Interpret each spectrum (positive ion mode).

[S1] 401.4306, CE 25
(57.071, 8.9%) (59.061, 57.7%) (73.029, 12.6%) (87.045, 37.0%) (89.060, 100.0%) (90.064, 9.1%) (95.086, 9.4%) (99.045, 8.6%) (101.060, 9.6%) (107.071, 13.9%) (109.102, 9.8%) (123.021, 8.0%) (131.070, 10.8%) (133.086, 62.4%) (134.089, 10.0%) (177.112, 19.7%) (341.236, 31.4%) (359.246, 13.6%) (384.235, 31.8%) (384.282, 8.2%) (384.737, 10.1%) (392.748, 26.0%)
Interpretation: Fragments with one fitting formula: 109.102 C8H13+, 107.071 C4H11O3+, 101.060 C5H9O2+, 99.045 C5H7O2+, 95.086 C7H11+, 89.060 C4H9O2+, 87.045 C4H7O2+, 73.029 C3H5O2+, 59.061 C2H7N2+. No formula scored well. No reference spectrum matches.

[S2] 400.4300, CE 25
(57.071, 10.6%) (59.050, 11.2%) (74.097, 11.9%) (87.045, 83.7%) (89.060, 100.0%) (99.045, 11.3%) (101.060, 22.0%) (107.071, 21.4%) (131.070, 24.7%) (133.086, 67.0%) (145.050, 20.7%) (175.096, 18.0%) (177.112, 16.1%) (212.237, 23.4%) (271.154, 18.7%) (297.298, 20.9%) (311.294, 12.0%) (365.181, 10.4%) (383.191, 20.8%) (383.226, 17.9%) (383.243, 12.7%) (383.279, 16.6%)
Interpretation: Fragments with one fitting formula: 107.071 C4H11O3+, 101.060 C5H9O2+, 99.045 C5H7O2+, 89.060 C4H9O2+, 87.045 C4H7O2+, 74.097 C4H12N+, 59.050 C3H7O+, 57.071 C4H9+. No formula scored well. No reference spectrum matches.

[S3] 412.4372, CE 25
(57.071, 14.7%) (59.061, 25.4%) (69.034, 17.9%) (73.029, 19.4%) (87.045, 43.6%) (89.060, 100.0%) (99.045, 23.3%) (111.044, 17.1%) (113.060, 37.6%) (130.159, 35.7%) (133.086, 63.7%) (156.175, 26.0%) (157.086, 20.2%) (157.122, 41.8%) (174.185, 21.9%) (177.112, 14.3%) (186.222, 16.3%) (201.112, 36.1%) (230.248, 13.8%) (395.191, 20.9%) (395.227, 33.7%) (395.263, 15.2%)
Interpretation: Fragments with one fitting formula: 111.044 C6H7O2+, 99.045 C5H7O2+, 89.060 C4H9O2+, 87.045 C4H7O2+, 73.029 C3H5O2+, 69.034 C4H5O+, 59.061 C2H7N2+. No formula scored well. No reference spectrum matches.

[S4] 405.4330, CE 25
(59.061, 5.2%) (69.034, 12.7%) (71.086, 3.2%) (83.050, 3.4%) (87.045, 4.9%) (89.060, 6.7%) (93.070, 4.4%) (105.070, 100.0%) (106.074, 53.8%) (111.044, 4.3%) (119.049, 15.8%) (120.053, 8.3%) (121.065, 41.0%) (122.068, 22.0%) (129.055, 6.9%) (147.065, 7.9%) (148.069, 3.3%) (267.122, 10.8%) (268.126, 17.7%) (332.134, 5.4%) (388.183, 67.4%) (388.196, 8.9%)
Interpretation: Fragments with one fitting formula: 105.070 C8H9+, 89.060 C4H9O2+, 69.034 C4H5O+, 59.061 C2H7N2+. No formula scored well. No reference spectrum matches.

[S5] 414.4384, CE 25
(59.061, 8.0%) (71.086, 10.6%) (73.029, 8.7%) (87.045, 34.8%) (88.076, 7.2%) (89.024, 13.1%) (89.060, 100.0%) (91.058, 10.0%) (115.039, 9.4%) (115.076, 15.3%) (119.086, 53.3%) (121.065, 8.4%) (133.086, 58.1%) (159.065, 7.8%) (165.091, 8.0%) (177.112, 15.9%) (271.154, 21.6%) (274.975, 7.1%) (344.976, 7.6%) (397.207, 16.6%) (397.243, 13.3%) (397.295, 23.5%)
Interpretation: Fragments with one fitting formula: 89.060 C4H9O2+, 89.024 C3H5O3+, 88.076 C4H10NO+, 87.045 C4H7O2+, 73.029 C3H5O2+, 71.086 C5H11+, 59.061 C2H7N2+. No formula scored well. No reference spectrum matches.

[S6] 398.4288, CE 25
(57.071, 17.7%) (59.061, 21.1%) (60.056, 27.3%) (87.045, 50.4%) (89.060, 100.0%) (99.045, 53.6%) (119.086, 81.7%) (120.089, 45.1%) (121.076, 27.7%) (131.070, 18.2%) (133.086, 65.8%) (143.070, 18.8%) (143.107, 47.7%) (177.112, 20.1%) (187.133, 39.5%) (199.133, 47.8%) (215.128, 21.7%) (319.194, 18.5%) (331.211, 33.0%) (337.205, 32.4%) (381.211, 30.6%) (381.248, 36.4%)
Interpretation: Fragments with one fitting formula: 99.045 C5H7O2+, 89.060 C4H9O2+, 87.045 C4H7O2+, 59.061 C2H7N2+. No formula scored well. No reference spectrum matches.

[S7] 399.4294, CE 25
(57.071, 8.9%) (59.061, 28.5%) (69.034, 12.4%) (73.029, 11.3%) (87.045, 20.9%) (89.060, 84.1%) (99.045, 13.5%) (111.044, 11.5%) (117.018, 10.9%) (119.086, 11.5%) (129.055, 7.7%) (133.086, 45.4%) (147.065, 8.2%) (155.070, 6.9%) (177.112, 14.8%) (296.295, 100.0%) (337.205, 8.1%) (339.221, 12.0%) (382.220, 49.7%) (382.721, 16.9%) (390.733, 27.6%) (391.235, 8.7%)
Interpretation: Fragments with one fitting formula: 111.044 C6H7O2+, 99.045 C5H7O2+, 89.060 C4H9O2+, 87.045 C4H7O2+, 73.029 C3H5O2+, 69.034 C4H5O+, 59.061 C2H7N2+. No formula scored well. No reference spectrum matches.

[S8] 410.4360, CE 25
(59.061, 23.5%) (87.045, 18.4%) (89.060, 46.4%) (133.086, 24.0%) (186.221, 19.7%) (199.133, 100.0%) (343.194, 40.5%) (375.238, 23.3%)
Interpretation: Fragments with one fitting formula: 89.060 C4H9O2+, 87.045 C4H7O2+, 59.061 C2H7N2+. No formula scored well. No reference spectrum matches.

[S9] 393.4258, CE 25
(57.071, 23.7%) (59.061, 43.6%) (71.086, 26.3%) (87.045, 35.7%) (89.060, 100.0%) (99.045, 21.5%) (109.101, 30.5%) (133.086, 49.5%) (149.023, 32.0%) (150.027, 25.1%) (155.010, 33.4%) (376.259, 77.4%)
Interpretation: Fragments with one fitting formula: 109.101 C8H13+, 99.045 C5H7O2+, 89.060 C4H9O2+, 87.045 C4H7O2+, 71.086 C5H11+, 59.061 C2H7N2+, 57.071 C4H9+. No formula scored well. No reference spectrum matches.

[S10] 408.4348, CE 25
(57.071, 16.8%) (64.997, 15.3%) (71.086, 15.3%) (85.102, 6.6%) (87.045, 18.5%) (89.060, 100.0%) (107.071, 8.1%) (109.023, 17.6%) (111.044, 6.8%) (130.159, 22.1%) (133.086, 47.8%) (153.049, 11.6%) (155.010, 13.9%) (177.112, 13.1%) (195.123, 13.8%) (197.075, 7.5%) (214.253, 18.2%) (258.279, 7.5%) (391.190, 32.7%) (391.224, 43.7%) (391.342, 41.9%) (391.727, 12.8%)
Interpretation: Fragments with one fitting formula: 111.044 C6H7O2+, 107.071 C4H11O3+, 89.060 C4H9O2+, 87.045 C4H7O2+, 85.102 C6H13+, 71.086 C5H11+. No formula scored well. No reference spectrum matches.

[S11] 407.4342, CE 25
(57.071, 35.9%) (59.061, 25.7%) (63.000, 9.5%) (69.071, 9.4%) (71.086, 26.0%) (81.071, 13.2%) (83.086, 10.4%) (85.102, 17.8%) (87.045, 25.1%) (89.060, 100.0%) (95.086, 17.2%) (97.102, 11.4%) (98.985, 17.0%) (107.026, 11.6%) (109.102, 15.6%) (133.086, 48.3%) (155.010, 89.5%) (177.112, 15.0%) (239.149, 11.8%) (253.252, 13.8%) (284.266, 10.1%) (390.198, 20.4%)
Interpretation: Fragments with one fitting formula: 109.102 C8H13+, 97.102 C7H13+, 95.086 C7H11+, 89.060 C4H9O2+, 87.045 C4H7O2+, 85.102 C6H13+, 83.086 C6H11+, 81.071 C6H9+, 71.086 C5H11+, 69.071 C5H9+, 59.061 C2H7N2+. No formula scored well. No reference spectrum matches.

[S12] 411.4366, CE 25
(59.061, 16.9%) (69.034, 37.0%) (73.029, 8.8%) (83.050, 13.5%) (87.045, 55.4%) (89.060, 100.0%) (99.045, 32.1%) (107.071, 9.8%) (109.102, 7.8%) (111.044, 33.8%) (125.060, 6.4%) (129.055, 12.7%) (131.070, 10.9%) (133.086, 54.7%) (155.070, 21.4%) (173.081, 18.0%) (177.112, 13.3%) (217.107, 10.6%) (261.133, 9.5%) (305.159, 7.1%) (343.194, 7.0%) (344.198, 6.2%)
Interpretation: Fragments with one fitting formula: 111.044 C6H7O2+, 109.102 C8H13+, 107.071 C4H11O3+, 99.045 C5H7O2+, 89.060 C4H9O2+, 87.045 C4H7O2+, 83.050 C5H7O+, 73.029 C3H5O2+, 69.034 C4H5O+, 59.061 C2H7N2+. No formula scored well. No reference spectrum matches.

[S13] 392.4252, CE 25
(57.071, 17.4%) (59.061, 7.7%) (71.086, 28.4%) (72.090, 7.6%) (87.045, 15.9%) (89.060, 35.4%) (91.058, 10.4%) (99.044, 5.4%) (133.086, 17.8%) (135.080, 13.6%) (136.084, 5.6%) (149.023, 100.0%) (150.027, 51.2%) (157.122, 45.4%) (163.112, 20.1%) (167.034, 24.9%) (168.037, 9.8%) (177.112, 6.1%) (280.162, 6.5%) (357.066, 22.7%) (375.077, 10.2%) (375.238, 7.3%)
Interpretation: Fragments with one fitting formula: 99.044 C5H7O2+, 89.060 C4H9O2+, 87.045 C4H7O2+, 71.086 C5H11+, 59.061 C2H7N2+. No formula scored well. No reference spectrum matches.

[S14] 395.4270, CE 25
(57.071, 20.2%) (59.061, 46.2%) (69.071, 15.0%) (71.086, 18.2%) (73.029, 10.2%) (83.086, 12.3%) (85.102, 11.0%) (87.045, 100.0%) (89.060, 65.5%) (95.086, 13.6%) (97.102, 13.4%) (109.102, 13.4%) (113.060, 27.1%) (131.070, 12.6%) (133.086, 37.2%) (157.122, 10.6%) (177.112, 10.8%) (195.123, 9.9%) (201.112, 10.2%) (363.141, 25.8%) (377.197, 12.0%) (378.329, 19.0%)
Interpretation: Fragments with one fitting formula: 113.060 C6H9O2+, 109.102 C8H13+, 97.102 C7H13+, 95.086 C7H11+, 89.060 C4H9O2+, 87.045 C4H7O2+, 85.102 C6H13+, 83.086 C6H11+, 73.029 C3H5O2+, 71.086 C5H11+, 69.071 C5H9+, 59.061 C2H7N2+. No formula scored well. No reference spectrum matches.

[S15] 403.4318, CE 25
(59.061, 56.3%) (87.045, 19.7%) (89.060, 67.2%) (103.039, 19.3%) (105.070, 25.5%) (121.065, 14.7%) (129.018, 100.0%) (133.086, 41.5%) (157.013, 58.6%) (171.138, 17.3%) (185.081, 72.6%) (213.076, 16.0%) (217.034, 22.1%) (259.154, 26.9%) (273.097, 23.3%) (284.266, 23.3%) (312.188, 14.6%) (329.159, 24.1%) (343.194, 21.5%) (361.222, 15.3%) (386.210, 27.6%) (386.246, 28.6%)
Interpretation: Fragments with one fitting formula: 105.070 C8H9+, 103.039 C4H7O3+, 89.060 C4H9O2+, 87.045 C4H7O2+, 59.061 C2H7N2+. No formula scored well. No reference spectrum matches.

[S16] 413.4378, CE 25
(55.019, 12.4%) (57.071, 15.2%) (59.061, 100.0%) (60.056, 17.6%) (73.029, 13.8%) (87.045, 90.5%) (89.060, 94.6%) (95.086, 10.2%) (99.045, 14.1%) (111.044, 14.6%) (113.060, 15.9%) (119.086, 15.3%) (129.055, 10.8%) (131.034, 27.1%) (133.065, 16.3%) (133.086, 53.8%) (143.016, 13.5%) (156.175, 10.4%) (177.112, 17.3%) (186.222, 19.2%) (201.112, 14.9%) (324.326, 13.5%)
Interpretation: Fragments with one fitting formula: 113.060 C6H9O2+, 111.044 C6H7O2+, 99.045 C5H7O2+, 95.086 C7H11+, 89.060 C4H9O2+, 87.045 C4H7O2+, 73.029 C3H5O2+, 59.061 C2H7N2+. No formula scored well. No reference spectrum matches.

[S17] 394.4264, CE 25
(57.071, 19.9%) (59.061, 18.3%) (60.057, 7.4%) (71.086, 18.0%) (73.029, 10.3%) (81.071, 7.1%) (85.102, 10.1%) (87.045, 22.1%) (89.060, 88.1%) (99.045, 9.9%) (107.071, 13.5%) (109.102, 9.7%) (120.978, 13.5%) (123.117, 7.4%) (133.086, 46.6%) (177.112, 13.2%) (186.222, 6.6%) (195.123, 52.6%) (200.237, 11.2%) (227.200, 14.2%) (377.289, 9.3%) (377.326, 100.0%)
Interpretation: Fragments with one fitting formula: 109.102 C8H13+, 107.071 C4H11O3+, 99.045 C5H7O2+, 89.060 C4H9O2+, 87.045 C4H7O2+, 85.102 C6H13+, 81.071 C6H9+, 73.029 C3H5O2+, 71.086 C5H11+, 59.061 C2H7N2+. No formula scored well. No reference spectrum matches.

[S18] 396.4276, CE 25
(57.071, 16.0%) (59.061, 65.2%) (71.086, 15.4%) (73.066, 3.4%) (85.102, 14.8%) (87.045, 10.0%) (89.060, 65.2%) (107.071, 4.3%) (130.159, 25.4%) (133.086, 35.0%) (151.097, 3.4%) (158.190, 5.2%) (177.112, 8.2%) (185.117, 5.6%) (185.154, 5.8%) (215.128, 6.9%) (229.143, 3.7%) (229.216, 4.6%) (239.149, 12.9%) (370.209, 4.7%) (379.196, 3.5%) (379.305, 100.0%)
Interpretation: Fragments with one fitting formula: 89.060 C4H9O2+, 87.045 C4H7O2+, 85.102 C6H13+, 71.086 C5H11+, 59.061 C2H7N2+. No formula scored well. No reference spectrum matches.

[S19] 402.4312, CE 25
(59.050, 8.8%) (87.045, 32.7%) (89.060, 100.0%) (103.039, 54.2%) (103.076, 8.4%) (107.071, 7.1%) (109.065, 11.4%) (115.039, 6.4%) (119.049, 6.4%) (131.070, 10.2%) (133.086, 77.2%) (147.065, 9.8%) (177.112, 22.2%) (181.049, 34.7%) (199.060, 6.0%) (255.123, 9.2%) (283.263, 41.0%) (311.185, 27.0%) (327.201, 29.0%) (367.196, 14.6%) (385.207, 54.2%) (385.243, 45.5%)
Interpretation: Fragments with one fitting formula: 109.065 C7H9O+, 107.071 C4H11O3+, 103.076 C5H11O2+, 103.039 C4H7O3+, 89.060 C4H9O2+, 87.045 C4H7O2+, 59.050 C3H7O+. No formula scored well. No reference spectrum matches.

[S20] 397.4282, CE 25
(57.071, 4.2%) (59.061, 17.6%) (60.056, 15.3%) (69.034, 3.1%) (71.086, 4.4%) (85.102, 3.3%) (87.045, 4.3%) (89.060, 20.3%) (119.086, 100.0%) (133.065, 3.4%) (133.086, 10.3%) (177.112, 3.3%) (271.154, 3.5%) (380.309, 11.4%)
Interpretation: Fragments with one fitting formula: 89.060 C4H9O2+, 59.061 C2H7N2+. No formula scored well. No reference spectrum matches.

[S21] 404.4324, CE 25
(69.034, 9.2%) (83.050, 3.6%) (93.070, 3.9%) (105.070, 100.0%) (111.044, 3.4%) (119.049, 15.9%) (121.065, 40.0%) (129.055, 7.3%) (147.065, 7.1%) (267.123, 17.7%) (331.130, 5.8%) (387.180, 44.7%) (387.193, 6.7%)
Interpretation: Fragments with one fitting formula: 105.070 C8H9+, 69.034 C4H5O+. No formula scored well. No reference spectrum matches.

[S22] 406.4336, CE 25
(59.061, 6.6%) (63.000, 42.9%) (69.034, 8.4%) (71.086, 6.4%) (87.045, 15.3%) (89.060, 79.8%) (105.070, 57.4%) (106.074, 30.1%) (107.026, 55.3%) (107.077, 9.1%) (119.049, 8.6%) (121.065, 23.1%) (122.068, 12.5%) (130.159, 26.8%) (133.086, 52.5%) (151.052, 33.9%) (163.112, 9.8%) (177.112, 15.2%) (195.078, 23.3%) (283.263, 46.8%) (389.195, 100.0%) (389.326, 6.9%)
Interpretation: Fragments with one fitting formula: 105.070 C8H9+, 89.060 C4H9O2+, 87.045 C4H7O2+, 71.086 C5H11+, 69.034 C4H5O+, 59.061 C2H7N2+. No formula scored well. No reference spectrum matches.

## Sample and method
Sample origin: Mus musculus
Mass spectrometer: Thermo Q Exactive Plus Orbitrap
Sample: material: liver; treatment: 500 nm polystyrene microplastic; time: 12 weeks; dose: 100 mg/kg body weight weekly; chromatography: None (Direct infusion); condition: 500 nm
Title: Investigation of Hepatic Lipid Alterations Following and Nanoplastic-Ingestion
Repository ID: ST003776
